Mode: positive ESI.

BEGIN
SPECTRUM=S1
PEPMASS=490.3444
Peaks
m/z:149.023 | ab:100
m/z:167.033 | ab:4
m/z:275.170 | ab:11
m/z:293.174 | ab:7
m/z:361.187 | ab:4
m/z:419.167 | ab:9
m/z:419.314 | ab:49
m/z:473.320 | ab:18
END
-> Mass differences fit NH3 to 473.320. Ion formula probably C29H49NO3P+. A better scan would help confirm this. Elutes at 4.6 min.

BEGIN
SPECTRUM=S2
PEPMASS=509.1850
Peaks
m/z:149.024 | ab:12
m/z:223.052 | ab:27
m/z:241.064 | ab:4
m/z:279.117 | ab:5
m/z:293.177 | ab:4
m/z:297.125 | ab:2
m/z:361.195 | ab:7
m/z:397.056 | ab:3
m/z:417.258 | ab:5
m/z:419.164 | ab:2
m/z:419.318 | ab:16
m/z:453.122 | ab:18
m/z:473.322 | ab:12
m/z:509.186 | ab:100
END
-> Mass differences fit C4H8 to 453.122. No formula scored well. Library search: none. Elutes at 4.6 min.

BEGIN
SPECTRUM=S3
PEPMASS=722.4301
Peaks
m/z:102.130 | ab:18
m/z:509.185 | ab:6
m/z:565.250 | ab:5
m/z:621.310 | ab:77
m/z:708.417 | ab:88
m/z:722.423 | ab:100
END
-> Tentative formulas, best first: C35H64NO14+ 0.16. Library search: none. Elutes at 4.7 min.

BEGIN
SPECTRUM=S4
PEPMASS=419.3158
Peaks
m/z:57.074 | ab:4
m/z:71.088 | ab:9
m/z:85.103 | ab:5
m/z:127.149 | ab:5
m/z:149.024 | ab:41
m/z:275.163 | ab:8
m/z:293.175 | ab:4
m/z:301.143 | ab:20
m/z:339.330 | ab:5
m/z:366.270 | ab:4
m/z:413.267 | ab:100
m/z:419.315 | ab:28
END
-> Ion formula C26H43O4+; adduct and structure open. A better scan would help confirm this. Much of the strong signal is not assigned to this ion. Elutes at 4.9 min.

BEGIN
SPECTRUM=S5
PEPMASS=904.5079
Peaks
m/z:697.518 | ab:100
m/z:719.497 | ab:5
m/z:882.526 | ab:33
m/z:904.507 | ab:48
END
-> Likely the lipid PS 44:11 (C50H76NO10P, [M+Na]+). This ion alone may not settle the call. (p = 0.86). Elutes at 4.9 min.

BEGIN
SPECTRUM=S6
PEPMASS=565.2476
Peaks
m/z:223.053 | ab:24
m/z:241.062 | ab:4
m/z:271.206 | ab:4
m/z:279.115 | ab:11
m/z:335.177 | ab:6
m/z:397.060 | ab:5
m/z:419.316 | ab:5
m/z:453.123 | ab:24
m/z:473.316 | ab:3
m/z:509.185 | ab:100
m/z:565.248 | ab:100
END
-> Mass differences fit C4H8 to 509.185. Main product ions: 509.185 C25H35O7P2+, 223.053 C11H12O3P+. Ion formula probably C29H43O7P2+. (p = 0.58). Elutes at 4.6 min.

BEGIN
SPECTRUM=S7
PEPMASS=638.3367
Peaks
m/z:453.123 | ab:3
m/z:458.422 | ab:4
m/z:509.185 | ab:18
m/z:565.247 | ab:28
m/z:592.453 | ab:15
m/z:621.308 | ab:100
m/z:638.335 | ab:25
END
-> Assigned ions: 621.308 C33H51O7P2+, 565.247 C29H43O7P2+, 509.185 C25H35O7P2+. Ion formula probably C33H54NO7P2+. (p = 0.59). Elutes at 4.9 min.
Candidates for C33H50O7P2 [M+NH4]+, with the chance of each: 0.39 CC(C)(C)c1ccc(OP2OCC3(CO2)COP(=O)(Oc2ccc(C(C)(C)C)cc2C(C)(C)C)OC3)c(C(C)(C)C)c1; 0.61 none of these

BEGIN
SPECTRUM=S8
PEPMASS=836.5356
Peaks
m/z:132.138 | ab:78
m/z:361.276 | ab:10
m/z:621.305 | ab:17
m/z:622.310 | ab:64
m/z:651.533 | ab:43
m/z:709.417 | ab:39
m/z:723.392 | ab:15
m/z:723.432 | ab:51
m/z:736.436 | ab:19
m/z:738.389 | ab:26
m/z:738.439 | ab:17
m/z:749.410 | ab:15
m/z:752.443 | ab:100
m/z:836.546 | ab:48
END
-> Ion formula probably C46H79NO10P+. A better scan would help confirm this. Elutes at 4.7 min.

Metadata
Organism: Mus musculus
Sex: male
Time: 1 year old
Material: retinal tissue
Method: QTOF positive mode
Study: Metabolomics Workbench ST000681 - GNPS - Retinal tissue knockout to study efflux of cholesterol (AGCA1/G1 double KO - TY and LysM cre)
